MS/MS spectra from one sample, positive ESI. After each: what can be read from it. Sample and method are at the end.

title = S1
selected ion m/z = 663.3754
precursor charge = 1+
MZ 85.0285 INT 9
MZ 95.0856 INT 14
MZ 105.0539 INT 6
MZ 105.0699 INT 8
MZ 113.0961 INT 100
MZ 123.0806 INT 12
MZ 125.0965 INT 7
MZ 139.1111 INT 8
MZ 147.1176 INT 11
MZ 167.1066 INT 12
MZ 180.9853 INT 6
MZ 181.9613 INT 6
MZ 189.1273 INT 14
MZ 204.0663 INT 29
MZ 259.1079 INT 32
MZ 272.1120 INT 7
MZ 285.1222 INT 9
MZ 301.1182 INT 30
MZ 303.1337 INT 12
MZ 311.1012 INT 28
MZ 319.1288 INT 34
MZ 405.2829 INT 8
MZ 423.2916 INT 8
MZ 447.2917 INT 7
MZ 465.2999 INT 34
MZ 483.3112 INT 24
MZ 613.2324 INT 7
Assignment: Best ion formula, uncertain: C36H55O11+. Elutes at 3.2 min.
Peak assignments: m/z 85.0285 C4H5O2+; m/z 95.0856 C7H11+; m/z 105.0539 C4H9O3+; m/z 105.0699 C8H9+; m/z 113.0961 C7H13O+; m/z 123.0806 C8H11O+; m/z 125.0965 C8H13O+; m/z 139.1111 C9H15O+; m/z 147.1176 C11H15+; m/z 167.1066 C10H15O2+; m/z 189.1273 C13H17O+; m/z 465.2999 C30H41O4+; m/z 483.3112 C30H43O5+
Possible structures for C36H56O12 [M+H-H2O]+ (probability): 10% CC(C)(O)CCC(=O)C(C)(O)C1C(O)CC2(C)C3CC=C4C(CC(OC5OC(CO)C(O)C(O)C5O)C(=O)C4(C)C)C3(C)C(=O)CC12C; 90% other

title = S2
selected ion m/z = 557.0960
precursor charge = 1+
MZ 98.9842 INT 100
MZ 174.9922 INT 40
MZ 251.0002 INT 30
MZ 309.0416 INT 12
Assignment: Formula candidates: C21H28NaO12P2+, score 0.20. Elutes at 3.3 min.

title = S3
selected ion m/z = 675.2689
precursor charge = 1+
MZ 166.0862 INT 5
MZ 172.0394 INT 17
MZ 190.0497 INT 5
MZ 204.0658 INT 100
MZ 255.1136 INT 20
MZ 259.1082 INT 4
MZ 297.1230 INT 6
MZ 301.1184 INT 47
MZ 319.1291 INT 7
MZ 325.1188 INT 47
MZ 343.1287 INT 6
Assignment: Best ion formula, uncertain: C35H39N4O10+. Elutes at 2.8 min.
Peak assignments: m/z 166.0862 C9H12NO2+; m/z 172.0394 C10H6NO2+; m/z 190.0497 C10H8NO3+; m/z 204.0658 C11H10NO3+; m/z 255.1136 C15H15N2O2+; m/z 259.1082 C14H15N2O3+; m/z 297.1230 C17H17N2O3+; m/z 301.1184 C16H17N2O4+; m/z 319.1291 C16H19N2O5+; m/z 325.1188 C18H17N2O4+; m/z 343.1287 C18H19N2O5+

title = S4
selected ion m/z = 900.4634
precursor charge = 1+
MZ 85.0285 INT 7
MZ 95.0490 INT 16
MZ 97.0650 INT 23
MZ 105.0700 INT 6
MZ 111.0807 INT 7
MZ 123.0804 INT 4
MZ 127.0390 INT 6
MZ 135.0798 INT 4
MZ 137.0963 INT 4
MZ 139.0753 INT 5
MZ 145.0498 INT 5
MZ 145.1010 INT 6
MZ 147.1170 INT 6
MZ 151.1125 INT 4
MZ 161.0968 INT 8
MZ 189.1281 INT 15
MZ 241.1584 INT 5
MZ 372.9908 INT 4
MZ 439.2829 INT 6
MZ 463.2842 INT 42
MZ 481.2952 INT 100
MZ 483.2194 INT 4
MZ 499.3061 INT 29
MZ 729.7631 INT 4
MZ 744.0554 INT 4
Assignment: Ion C44H70NO18+, likely [M+NH4]+ of C44H66O18; structure open. This scan alone may not settle the call. Elutes at 3.6 min.
Peak assignments: m/z 85.0285 C4H5O2+; m/z 95.0490 C6H7O+; m/z 97.0650 C6H9O+; m/z 105.0700 C8H9+; m/z 111.0807 C7H11O+; m/z 123.0804 C8H11O+; m/z 127.0390 C6H7O3+; m/z 135.0798 C9H11O+; m/z 137.0963 C9H13O+; m/z 139.0753 C8H11O2+; m/z 145.0498 C6H9O4+; m/z 145.1010 C11H13+; m/z 147.1170 C11H15+; m/z 151.1125 C10H15O+; m/z 161.0968 C11H13O+; m/z 189.1281 C13H17O+; m/z 241.1584 C17H21O+; m/z 439.2829 C28H39O4+; m/z 463.2842 C30H39O4+; m/z 481.2952 C30H41O5+; m/z 499.3061 C30H43O6+

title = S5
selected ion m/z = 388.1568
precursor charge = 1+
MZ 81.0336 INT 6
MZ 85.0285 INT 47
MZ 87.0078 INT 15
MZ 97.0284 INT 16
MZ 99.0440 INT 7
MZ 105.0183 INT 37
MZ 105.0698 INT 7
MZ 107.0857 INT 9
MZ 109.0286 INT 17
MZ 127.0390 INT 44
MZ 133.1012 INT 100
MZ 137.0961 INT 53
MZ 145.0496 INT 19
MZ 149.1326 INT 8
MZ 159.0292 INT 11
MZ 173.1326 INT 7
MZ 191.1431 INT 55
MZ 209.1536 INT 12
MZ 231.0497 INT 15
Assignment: Fragments with one fitting formula: 173.1326 C13H17+, 159.0292 C6H7O5+, 149.1326 C11H17+, 145.0496 C6H9O4+, 137.0961 C9H13O+, 133.1012 C10H13+, 127.0390 C6H7O3+, 109.0286 C6H5O2+, 107.0857 C8H11+, 105.0698 C8H9+, 105.0183 C3H5O4+, 99.0440 C5H7O2+, 97.0284 C5H5O2+, 87.0078 C3H3O3+, 85.0285 C4H5O2+, 81.0336 C5H5O+. Elutes at 2.7 min.

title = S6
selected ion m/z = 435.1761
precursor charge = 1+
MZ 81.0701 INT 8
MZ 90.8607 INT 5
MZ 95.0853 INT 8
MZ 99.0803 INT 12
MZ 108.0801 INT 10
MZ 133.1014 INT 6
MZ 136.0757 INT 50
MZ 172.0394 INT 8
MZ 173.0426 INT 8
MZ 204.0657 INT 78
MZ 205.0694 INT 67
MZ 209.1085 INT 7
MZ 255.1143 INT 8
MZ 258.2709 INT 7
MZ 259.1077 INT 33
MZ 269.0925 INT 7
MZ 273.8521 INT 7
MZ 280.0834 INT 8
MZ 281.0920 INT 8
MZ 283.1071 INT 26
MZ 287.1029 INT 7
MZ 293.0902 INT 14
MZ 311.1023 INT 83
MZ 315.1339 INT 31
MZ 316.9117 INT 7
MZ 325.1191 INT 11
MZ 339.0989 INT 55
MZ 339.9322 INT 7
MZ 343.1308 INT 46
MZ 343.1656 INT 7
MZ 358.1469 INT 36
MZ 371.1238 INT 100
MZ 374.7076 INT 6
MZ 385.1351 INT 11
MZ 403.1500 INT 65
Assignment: Ion C21H27N2O8+, likely [M+H]+ of C21H26N2O8; structure open. Elutes at 3.0 min.
Peak assignments: m/z 81.0701 C6H9+; m/z 95.0853 C7H11+; m/z 99.0803 C6H11O+; m/z 108.0801 C7H10N+; m/z 133.1014 C10H13+; m/z 136.0757 C8H10NO+; m/z 172.0394 C10H6NO2+; m/z 204.0657 C11H10NO3+; m/z 259.1077 C14H15N2O3+; m/z 269.0925 C15H13N2O3+; m/z 283.1071 C16H15N2O3+; m/z 287.1029 C15H15N2O4+; m/z 293.0902 C14H15NO6+•; m/z 315.1339 C17H19N2O4+; m/z 325.1191 C18H17N2O4+; m/z 339.0989 C18H15N2O5+; m/z 343.1656 C19H23N2O4+; m/z 371.1238 C19H19N2O6+; m/z 403.1500 C20H23N2O7+

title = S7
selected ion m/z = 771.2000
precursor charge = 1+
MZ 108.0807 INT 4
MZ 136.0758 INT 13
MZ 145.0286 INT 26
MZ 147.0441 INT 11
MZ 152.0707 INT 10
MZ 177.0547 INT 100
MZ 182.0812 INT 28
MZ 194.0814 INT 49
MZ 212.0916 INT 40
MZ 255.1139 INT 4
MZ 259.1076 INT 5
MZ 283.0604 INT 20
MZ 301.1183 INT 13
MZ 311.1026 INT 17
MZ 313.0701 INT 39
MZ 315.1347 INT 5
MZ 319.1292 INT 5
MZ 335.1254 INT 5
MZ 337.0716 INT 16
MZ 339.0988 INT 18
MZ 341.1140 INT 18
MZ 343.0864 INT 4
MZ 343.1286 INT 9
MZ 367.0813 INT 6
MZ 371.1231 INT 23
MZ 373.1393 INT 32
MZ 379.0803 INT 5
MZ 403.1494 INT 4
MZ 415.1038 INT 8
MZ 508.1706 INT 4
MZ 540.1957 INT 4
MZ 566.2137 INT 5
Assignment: Fragments with one fitting formula: 152.0707 C8H10NO2+, 136.0758 C8H10NO+. Elutes at 2.7 min.

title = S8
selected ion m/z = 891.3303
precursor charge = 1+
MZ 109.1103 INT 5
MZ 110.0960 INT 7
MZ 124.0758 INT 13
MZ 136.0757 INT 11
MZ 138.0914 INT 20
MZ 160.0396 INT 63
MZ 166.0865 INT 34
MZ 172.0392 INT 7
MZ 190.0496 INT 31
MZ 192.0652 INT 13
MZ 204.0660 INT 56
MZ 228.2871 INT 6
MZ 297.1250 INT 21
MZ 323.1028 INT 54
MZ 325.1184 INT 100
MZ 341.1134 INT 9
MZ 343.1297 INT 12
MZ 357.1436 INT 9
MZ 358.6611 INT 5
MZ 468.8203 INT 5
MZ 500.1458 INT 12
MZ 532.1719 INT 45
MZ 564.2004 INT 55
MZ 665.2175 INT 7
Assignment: Fragments with one fitting formula: 166.0865 C9H12NO2+, 138.0914 C8H12NO+, 136.0757 C8H10NO+, 124.0758 C7H10NO+, 110.0960 C7H12N+. Elutes at 3.2 min.

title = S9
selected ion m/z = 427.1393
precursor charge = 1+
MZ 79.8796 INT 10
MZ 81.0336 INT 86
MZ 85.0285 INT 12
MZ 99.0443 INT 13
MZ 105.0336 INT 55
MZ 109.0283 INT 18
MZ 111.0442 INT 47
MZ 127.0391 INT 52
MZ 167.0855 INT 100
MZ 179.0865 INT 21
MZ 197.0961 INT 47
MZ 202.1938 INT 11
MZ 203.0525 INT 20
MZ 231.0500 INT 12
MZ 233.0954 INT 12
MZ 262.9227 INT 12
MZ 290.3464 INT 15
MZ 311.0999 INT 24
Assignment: Best ion formula, uncertain: C23H23O8+. Elutes at 3.1 min.
Peak assignments: m/z 81.0336 C5H5O+; m/z 85.0285 C4H5O2+; m/z 99.0443 C5H7O2+; m/z 105.0336 C7H5O+; m/z 109.0283 C6H5O2+; m/z 111.0442 C6H7O2+; m/z 127.0391 C6H7O3+; m/z 167.0855 C13H11+; m/z 179.0865 C14H11+; m/z 197.0961 C14H13O+; m/z 231.0500 C9H11O7+; m/z 233.0954 C17H13O+

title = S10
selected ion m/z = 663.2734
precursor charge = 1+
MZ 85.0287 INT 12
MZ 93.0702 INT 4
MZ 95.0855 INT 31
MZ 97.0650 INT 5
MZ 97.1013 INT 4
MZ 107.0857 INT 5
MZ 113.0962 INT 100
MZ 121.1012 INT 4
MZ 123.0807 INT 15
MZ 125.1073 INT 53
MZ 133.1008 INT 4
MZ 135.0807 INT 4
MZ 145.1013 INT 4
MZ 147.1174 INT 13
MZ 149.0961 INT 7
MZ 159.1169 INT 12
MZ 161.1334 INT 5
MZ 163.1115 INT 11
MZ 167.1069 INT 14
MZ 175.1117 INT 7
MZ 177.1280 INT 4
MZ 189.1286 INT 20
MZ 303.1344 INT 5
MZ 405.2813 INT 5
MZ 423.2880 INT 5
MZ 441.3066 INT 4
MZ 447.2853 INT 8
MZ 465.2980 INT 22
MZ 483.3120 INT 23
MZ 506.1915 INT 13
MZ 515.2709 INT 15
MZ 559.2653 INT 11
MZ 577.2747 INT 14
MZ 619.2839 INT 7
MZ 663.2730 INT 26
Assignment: Fragments with one fitting formula: 167.1069 C10H15O2+, 163.1115 C11H15O+, 159.1169 C12H15+, 149.0961 C10H13O+, 147.1174 C11H15+, 125.1073 C7H13N2+, 123.0807 C8H11O+, 113.0962 C7H13O+, 95.0855 C7H11+, 85.0287 C4H5O2+. Elutes at 3.2 min.

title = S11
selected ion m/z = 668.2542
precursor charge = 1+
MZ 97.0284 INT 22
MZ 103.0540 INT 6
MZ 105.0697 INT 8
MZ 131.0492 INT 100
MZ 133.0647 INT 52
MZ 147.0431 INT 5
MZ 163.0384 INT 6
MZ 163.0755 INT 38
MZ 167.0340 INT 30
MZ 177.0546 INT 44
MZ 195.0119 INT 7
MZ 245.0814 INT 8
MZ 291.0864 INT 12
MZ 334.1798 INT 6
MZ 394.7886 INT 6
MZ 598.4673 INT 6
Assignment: Best ion formula, uncertain: C31H42NO15+. Elutes at 2.7 min.
Peak assignments: m/z 97.0284 C5H5O2+; m/z 103.0540 C8H7+; m/z 105.0697 C8H9+; m/z 131.0492 C9H7O+; m/z 133.0647 C9H9O+; m/z 163.0384 C9H7O3+; m/z 163.0755 C10H11O2+; m/z 167.0340 C8H7O4+; m/z 177.0546 C10H9O3+; m/z 245.0814 C14H13O4+; m/z 291.0864 C15H15O6+; m/z 334.1798 C22H24NO2+

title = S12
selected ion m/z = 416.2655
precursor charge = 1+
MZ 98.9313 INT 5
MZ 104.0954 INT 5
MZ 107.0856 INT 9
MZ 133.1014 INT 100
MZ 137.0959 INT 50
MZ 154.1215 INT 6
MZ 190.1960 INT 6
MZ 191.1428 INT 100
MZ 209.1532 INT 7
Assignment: Ion C21H38NO7+, likely [M+NH4]+ of C21H34O7; structure open. Elutes at 2.7 min.
Peak assignments: m/z 107.0856 C8H11+; m/z 133.1014 C10H13+; m/z 137.0959 C9H13O+; m/z 191.1428 C13H19O+; m/z 209.1532 C13H21O2+

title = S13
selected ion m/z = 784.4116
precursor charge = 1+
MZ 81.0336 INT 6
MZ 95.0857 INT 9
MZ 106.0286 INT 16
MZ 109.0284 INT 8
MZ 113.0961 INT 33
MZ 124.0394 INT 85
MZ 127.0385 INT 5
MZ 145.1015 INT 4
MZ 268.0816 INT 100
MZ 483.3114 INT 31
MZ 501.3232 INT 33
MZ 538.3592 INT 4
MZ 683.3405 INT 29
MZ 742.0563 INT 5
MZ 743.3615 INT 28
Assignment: Fragments with one fitting formula: 124.0394 C6H6NO2+, 113.0961 C7H13O+, 109.0284 C6H5O2+, 95.0857 C7H11+, 81.0336 C5H5O+. Elutes at 3.4 min.

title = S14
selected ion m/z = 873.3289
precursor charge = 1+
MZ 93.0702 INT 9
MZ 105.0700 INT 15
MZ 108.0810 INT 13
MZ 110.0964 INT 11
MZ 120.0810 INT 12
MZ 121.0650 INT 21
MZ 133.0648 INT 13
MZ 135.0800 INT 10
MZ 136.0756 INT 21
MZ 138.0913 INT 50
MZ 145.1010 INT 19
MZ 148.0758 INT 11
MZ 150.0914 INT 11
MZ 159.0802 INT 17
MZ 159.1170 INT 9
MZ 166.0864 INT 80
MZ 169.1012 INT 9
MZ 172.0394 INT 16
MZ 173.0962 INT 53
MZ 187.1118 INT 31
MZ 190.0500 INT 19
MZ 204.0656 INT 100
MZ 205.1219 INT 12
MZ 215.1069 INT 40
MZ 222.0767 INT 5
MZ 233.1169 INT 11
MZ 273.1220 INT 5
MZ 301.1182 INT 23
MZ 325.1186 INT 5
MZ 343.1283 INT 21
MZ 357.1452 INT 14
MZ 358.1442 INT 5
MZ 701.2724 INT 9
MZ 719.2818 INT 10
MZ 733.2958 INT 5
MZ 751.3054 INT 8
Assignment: Fragments with one fitting formula: 169.1012 C13H13+, 159.1170 C12H15+, 150.0914 C9H12NO+, 145.1010 C11H13+, 138.0913 C8H12NO+, 136.0756 C8H10NO+, 121.0650 C8H9O+, 120.0810 C8H10N+, 110.0964 C7H12N+, 108.0810 C7H10N+, 105.0700 C8H9+, 93.0702 C7H9+. Often a marker: 136.0756 (tyrosine immonium); isomers are possible. Elutes at 3.5 min.

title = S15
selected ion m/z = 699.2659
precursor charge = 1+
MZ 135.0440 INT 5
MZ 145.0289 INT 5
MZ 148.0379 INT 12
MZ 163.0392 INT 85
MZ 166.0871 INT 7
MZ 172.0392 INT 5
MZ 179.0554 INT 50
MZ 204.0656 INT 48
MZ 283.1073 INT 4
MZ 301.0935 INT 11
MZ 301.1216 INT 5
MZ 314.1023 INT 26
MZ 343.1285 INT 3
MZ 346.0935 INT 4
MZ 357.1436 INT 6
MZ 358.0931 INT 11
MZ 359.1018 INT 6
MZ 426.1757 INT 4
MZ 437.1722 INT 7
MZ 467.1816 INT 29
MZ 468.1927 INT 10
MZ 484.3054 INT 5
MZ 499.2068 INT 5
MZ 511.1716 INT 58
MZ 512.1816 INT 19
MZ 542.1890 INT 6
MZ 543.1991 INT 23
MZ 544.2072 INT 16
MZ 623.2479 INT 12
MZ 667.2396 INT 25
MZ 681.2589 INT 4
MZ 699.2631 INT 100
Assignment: Formula candidates: C37H39N4O10+, score 0.13. Precursor loses CH4O to 667.2396. Elutes at 2.9 min.

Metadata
Source: Cucumis melo
Instrument: Q Exactive
Treatment: Pseudomonas 1606
Material: leaf 5
Study: bacterized plants
